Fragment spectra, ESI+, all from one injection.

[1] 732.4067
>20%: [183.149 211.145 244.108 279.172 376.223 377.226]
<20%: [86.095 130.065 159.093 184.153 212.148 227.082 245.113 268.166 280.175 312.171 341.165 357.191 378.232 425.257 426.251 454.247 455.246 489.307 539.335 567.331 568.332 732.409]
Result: C39H54N7O7+; most likely C39H53N7O7 as [M+H]+. No structure assigned. (p = 0.78). Elutes at 4.9 min.
Assigned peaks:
732.409 = C39H54N7O7+ precursor
341.165 = C23H21N2O+
312.171 = C18H22N3O2+
279.172 = C15H23N2O3+
244.108 = C13H14N3O2+
211.145 = C11H19N2O2+
183.149 = C10H19N2O+
130.065 = C9H8N+

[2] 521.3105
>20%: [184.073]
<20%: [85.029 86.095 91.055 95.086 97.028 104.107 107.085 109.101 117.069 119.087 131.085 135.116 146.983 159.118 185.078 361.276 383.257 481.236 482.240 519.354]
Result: Fragments with one fitting formula: 135.116 C10H15+, 131.085 C10H11+, 104.107 C5H14NO+, 85.029 C4H5O2+. Elutes at 6.4 min.

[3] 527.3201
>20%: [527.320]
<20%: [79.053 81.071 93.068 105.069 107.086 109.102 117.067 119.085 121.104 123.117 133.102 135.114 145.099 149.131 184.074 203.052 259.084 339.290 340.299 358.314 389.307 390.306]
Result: Fragments with one fitting formula: 133.102 C10H13+, 123.117 C9H15+, 109.102 C8H13+, 107.086 C8H11+, 105.069 C8H9+. Elutes at 6.7 min.

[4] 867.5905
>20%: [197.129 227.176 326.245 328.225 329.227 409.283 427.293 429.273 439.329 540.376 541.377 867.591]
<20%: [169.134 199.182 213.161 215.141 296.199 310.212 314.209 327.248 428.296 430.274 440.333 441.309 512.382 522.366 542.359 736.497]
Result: C43H79N8O10+; most likely C43H78N8O10 as [M+H]+. No structure assigned. (p = 0.78). Elutes at 4.8 min.
Assigned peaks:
867.591 = C43H79N8O10+ precursor
542.359 = C31H48N3O5+
326.245 = C17H32N3O3+
310.212 = C16H28N3O3+
227.176 = C12H23N2O2+
215.141 = C13H17N3+•
213.161 = C11H21N2O2+
197.129 = C10H17N2O2+
169.134 = C9H17N2O+

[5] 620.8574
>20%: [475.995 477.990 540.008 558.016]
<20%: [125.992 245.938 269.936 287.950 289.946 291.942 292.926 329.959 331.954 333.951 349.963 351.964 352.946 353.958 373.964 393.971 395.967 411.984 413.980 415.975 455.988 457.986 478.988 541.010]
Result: Reads as inorganic or metal-containing ion. (p = 0.80). Elutes at 5.1 min.

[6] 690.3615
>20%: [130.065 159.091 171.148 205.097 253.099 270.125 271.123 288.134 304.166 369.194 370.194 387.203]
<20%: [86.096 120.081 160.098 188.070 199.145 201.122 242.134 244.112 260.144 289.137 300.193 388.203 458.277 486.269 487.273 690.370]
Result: Fragments with one fitting formula: 159.091 C10H11N2+, 130.065 C9H8N+, 86.096 C5H12N+. Possible markers: 159.091 (tryptophan immonium), 130.065 (indole methylene). Elutes at 4.6 min.

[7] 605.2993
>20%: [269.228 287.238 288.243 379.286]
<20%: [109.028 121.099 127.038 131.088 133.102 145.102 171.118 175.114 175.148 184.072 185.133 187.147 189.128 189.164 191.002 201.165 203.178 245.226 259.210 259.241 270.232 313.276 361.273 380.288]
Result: Fragments with one fitting formula: 145.102 C11H13+. Elutes at 7.0 min.

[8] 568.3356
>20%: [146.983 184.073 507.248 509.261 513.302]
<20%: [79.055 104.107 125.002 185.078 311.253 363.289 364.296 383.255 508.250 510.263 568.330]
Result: Ion formula probably C28H52NNaO7P+. (p = 0.74). Elutes at 6.5 min.
Assigned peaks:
509.261 = C25H43NaO7P+
311.253 = C17H36NaO3+
146.983 = C2H5NaO4P+
104.107 = C5H14NO+
79.055 = C6H7+

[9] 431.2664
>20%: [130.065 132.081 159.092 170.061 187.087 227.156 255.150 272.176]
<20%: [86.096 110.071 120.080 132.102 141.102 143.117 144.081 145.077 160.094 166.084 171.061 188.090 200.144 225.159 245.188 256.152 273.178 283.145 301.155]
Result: [M+H]+ of C23H34N4O4; a weak lead is CCC(C)C(NC(=O)C(N)Cc1c[nH]c2ccccc12)C(=O)NC(CC(C)C)C(=O)O or something close to it. (p = 0.52). Elutes at 4.6 min.
Structure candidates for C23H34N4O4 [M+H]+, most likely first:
CCC(C)C(NC(=O)C(N)Cc1c[nH]c2ccccc12)C(=O)NC(CC(C)C)C(=O)O 13%
CCC(C)C(NC(=O)C(CC(C)C)NC(=O)C(N)Cc1c[nH]c2ccccc12)C(=O)O 11%
CCC(C)C(NC(=O)C(NC(=O)C(N)Cc1c[nH]c2ccccc12)C(C)CC)C(=O)O 9%
CC(C)CC(NC(=O)C(CC(C)C)NC(=O)C(N)Cc1c[nH]c2ccccc12)C(=O)O 9%
other 58%
Assigned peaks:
301.155 = C17H21N2O3+
283.145 = C17H19N2O2+
272.176 = C16H22N3O+
255.150 = C16H19N2O+
225.159 = C12H21N2O2+
200.144 = C14H18N+
187.087 = C11H11N2O+
170.061 = C11H8NO+
159.092 = C10H11N2+
144.081 = C10H10N+
143.117 = C7H15N2O+
141.102 = C7H13N2O+
132.102 = C6H14NO2+
132.081 = C9H10N+
130.065 = C9H8N+
110.071 = C5H8N3+
86.096 = C5H12N+

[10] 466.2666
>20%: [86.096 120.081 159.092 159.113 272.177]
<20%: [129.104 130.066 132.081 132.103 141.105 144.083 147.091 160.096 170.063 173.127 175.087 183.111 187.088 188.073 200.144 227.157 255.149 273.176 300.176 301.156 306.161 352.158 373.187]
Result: Fragments with one fitting formula: 159.092 C10H11N2+, 132.081 C9H10N+, 130.066 C9H8N+, 86.096 C5H12N+. Possible markers: 159.092 (tryptophan immonium), 86.096 (leucine or isoleucine immonium). Elutes at 4.6 min.

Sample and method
Source: Kyphosus vaigiensis
MS platform: maXis
Preparation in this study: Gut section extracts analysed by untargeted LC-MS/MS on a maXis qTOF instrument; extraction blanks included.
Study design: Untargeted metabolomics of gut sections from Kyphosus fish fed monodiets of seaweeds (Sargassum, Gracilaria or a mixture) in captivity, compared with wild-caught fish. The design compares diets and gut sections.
This injection: setting: farmed; treatment: Gracilaria diet; material: stomach
Dataset: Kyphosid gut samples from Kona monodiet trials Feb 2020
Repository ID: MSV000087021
